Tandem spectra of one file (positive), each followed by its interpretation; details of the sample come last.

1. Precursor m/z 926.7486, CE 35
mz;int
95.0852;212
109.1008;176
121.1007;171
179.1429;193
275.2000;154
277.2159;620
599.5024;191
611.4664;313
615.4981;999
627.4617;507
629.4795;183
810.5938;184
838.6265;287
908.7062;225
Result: By mass alone: 121.1007 C9H13+, 109.1008 C8H13+, 95.0852 C7H11+. The spectrum may be mixed. tR 8.5 min.

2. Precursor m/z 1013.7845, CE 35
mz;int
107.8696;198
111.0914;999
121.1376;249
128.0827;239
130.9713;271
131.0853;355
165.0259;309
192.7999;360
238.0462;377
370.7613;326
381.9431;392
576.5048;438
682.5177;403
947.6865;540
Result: By mass alone: 131.0853 C10H11+, 111.0914 C6H11N2+. tR 8.5 min.

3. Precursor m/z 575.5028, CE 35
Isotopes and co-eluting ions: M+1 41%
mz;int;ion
81.0696;130;C6H9+
83.0852;46;C6H11+
85.1007;25;C6H13+
93.0696;26;C7H9+
95.0852;137;C7H11+
97.1009;30;C7H13+
107.0852;18;C8H11+
109.1009;86;C8H13+
121.1008;42;C9H13+
123.1163;29;C9H15+
135.1165;22;C10H15+
239.2363;21;C16H31O+
263.2369;32;C18H31O+
575.5027;999;C37H67O4+ precursor
Result: The ion is C37H67O4+. Class: Glycerolipids. A better scan would help confirm this. (p = 0.97). tR 8.5 min.

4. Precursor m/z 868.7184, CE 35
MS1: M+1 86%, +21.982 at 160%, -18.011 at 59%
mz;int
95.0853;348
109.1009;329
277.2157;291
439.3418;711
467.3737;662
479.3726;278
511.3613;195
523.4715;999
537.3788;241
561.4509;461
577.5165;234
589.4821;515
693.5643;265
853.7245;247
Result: By mass alone: 109.1009 C8H13+, 95.0853 C7H11+. tR 8.5 min.

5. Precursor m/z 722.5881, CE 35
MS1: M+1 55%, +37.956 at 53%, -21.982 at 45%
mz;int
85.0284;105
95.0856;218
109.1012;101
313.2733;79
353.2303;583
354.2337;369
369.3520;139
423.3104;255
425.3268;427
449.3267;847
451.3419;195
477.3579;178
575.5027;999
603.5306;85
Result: By mass alone: 109.1012 C8H13+, 95.0856 C7H11+, 85.0284 C4H5O2+. tR 8.5 min.

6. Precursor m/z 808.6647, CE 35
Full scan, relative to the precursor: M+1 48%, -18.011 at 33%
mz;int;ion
95.0852;135;C7H11+
107.0853;184;C8H11+
170.1172;999;C9H16NO2+
482.3842;641;C28H52NO5+
508.3994;667;C30H54NO5+
512.4016;181;
535.4004;143;
536.4019;341;
576.5057;195;
577.5182;382;C37H69O4+
602.5210;141;
604.5364;209;
750.5757;145;
774.6319;206;C48H86O7+•
Result: Ion formula probably C48H90NO8+. (p = 0.55). tR 8.5 min.

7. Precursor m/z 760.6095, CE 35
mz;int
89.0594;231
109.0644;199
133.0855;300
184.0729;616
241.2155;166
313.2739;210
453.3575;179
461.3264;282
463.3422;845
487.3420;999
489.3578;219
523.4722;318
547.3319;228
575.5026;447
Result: By mass alone: 133.0855 C6H13O3+, 109.0644 C7H9O+, 89.0594 C4H9O2+. Often a marker: 133.0855 (polyethylene glycol unit), 89.0594 (polyethylene glycol unit); isomers are possible. The spectrum may be mixed. tR 8.5 min.

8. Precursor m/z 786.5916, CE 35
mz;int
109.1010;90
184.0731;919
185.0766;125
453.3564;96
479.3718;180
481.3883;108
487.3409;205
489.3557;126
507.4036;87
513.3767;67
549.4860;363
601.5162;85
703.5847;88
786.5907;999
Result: By mass alone: 109.1010 C8H13+. The spectrum may be mixed. tR 8.5 min.

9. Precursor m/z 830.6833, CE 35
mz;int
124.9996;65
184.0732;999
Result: A weak lead: SM 42:2;O3, C47H93N2O7P, [M+H]+. The selected precursor is its M+1 isotope peak. (p = 0.55). tR 8.5 min.

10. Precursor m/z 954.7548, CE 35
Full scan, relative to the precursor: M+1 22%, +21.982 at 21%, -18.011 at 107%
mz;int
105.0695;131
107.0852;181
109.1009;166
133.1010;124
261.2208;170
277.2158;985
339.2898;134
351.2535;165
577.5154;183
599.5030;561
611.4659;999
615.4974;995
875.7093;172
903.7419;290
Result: By mass alone: 133.1010 C10H13+, 109.1009 C8H13+, 107.0852 C8H11+, 105.0695 C8H9+. tR 8.6 min.

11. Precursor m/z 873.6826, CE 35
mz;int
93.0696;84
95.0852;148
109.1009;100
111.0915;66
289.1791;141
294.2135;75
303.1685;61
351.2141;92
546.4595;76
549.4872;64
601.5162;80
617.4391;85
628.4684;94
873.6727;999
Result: By mass alone: 111.0915 C6H11N2+, 109.1009 C8H13+, 95.0852 C7H11+, 93.0696 C7H9+. tR 8.6 min.

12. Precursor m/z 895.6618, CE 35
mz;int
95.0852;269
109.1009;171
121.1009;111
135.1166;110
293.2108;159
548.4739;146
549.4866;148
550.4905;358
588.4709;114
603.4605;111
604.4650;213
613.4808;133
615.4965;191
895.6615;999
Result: By mass alone: 135.1166 C10H15+, 121.1009 C9H13+, 109.1009 C8H13+, 95.0852 C7H11+. tR 8.6 min.

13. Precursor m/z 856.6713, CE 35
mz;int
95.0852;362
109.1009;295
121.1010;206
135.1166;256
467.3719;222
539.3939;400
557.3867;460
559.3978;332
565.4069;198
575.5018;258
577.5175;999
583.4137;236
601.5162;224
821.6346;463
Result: Mass differences fit H2O + NH3 to 821.6346. By mass alone: 135.1166 C10H15+, 121.1010 C9H13+, 109.1009 C8H13+, 95.0852 C7H11+. tR 8.6 min.

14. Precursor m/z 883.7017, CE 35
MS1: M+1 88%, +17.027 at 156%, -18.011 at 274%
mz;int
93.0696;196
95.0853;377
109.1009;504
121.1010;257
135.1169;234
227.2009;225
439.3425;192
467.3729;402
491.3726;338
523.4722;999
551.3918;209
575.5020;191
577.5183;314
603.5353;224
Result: By mass alone: 135.1169 C10H15+, 121.1010 C9H13+, 109.1009 C8H13+, 95.0853 C7H11+, 93.0696 C7H9+. tR 8.6 min.

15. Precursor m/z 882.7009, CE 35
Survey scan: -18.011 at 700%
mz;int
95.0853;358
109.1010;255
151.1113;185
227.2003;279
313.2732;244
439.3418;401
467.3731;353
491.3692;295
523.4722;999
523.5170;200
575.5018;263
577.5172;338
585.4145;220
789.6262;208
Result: By mass alone: 151.1113 C10H15O+, 109.1010 C8H13+, 95.0853 C7H11+. tR 8.6 min.

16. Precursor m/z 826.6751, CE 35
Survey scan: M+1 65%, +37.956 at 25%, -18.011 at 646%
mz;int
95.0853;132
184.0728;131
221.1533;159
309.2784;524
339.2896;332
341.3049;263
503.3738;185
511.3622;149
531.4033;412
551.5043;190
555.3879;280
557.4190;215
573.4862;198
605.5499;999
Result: By mass alone: 95.0853 C7H11+. tR 8.6 min.

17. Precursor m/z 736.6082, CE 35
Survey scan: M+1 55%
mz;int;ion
95.0853;251;C7H11+
109.1009;303;C8H13+
121.1008;158;C9H13+
339.2893;856;C21H39O3+
369.3522;306;
439.3053;771;C25H43O6+
439.3414;506;C26H47O5+
465.3555;810;C28H49O5+
467.3726;236;C28H51O5+
493.3890;868;C30H53O5+
523.4732;164;
549.4876;466;C35H65O4+
577.5125;360;
603.5348;999;C39H71O4+
Result: Ion formula probably C44H82NO7+. tR 8.7 min.

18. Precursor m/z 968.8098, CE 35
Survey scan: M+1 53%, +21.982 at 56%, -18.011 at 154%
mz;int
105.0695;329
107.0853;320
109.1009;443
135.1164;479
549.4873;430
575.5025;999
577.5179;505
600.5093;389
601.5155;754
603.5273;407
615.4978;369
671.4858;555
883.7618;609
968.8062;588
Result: By mass alone: 135.1164 C10H15+, 109.1009 C8H13+, 107.0853 C8H11+, 105.0695 C8H9+. tR 8.7 min.

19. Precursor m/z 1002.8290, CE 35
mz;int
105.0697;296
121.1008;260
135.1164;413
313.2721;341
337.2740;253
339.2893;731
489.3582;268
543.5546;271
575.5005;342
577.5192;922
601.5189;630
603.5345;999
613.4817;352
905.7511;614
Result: By mass alone: 135.1164 C10H15+, 121.1008 C9H13+, 105.0697 C8H9+. The spectrum may be mixed. tR 8.7 min.

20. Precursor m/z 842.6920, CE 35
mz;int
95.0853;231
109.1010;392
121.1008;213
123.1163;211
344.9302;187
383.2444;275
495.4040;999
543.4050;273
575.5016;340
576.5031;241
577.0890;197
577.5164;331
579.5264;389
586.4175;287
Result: By mass alone: 123.1163 C9H15+, 121.1008 C9H13+, 109.1010 C8H13+, 95.0853 C7H11+. tR 8.7 min.

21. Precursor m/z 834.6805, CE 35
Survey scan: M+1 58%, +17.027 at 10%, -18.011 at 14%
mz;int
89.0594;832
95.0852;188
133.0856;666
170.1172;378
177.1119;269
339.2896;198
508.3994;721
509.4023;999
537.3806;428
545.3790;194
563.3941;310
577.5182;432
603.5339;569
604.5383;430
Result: By mass alone: 170.1172 C9H16NO2+, 133.0856 C6H13O3+, 95.0852 C7H11+, 89.0594 C4H9O2+. Often a marker: 133.0856 (polyethylene glycol unit), 89.0594 (polyethylene glycol unit); isomers are possible. tR 8.7 min.

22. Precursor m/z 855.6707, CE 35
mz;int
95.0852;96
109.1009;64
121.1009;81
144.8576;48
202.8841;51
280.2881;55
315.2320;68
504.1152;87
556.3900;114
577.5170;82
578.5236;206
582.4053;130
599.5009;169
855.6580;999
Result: By mass alone: 121.1009 C9H13+, 109.1009 C8H13+, 95.0852 C7H11+. The spectrum may be mixed. tR 8.7 min.

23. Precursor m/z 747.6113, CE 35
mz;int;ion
85.1010;102;C6H13+
87.0438;214;C4H7O2+
89.0594;999;
117.0907;119;C6H13O2+
131.0699;82;C6H11O3+
133.0856;896;
134.0891;75;
161.1171;73;C8H17O3+
177.1118;469;
199.1245;100;
221.1380;261;
265.1644;100;C12H25O6+
341.3406;75;C22H45O2+
730.5368;160;
Result: Ion formula probably C46H83O7+. This ion alone may not settle the call. (p = 0.68). tR 8.7 min.

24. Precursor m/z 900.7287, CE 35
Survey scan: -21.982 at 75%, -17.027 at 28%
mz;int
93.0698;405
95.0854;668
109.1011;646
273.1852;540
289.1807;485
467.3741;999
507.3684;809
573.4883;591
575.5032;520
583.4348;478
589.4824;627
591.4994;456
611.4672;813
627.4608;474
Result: By mass alone: 109.1011 C8H13+, 95.0854 C7H11+, 93.0698 C7H9+. tR 8.7 min.

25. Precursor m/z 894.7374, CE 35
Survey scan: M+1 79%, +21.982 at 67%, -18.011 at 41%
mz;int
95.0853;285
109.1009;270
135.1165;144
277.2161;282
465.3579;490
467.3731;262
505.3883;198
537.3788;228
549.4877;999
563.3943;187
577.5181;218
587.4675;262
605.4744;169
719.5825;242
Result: By mass alone: 135.1165 C10H15+, 109.1009 C8H13+, 95.0853 C7H11+. tR 8.8 min.

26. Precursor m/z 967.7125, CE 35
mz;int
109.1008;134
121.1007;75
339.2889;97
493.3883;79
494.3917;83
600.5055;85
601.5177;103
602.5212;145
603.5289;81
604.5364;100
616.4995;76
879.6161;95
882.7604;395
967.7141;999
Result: By mass alone: 121.1007 C9H13+, 109.1008 C8H13+. The spectrum may be mixed. tR 8.8 min.

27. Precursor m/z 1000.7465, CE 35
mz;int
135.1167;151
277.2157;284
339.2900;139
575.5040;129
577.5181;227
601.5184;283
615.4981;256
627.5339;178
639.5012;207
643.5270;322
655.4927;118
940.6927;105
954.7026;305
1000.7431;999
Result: Mass differences fit C2H6O to 954.7026. By mass alone: 135.1167 C10H15+. tR 8.8 min.

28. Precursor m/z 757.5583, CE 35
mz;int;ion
133.0853;37;
250.2551;30;
348.9175;33;
459.1180;31;
475.3023;122;C26H44NaO6+
498.8213;30;
506.4679;32;
518.3185;34;C28H47NaO7+•
549.4872;40;C35H65O4+
552.5068;34;
579.5255;37;
580.5282;35;
625.5135;58;C39H70NaO4+
757.5565;999;C44H78NaO8+ precursor
Result: Ion formula probably C44H78NaO8+. The spectrum may be mixed. tR 8.8 min.

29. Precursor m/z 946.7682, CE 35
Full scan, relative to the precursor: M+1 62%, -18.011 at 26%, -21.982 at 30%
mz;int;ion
95.0852;336;C7H11+
109.1009;258;C8H13+
135.1165;230;C10H15+
277.2159;932;C18H29O2+
339.2898;238;C21H39O3+
599.5026;297;C39H67O4+
601.5184;683;C39H69O4+
603.5345;466;C39H71O4+
611.4669;324;
613.4821;599;C39H65O5+
615.4980;879;C39H67O5+
617.5131;680;C39H69O5+
629.4763;999;C39H65O6+
631.4922;222;C39H67O6+
Result: Ion formula probably C57H104NO9+. tR 8.8 min.

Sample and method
Sample origin: Homo sapiens
MS platform: Obitrap ID-X Tribrid
Method: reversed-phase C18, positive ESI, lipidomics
Decomposition stage: Fresh
Clinical group: deceased body donor
Time: 2-10 days (fresh, pre-placement)
Material: tibial bone
Dataset: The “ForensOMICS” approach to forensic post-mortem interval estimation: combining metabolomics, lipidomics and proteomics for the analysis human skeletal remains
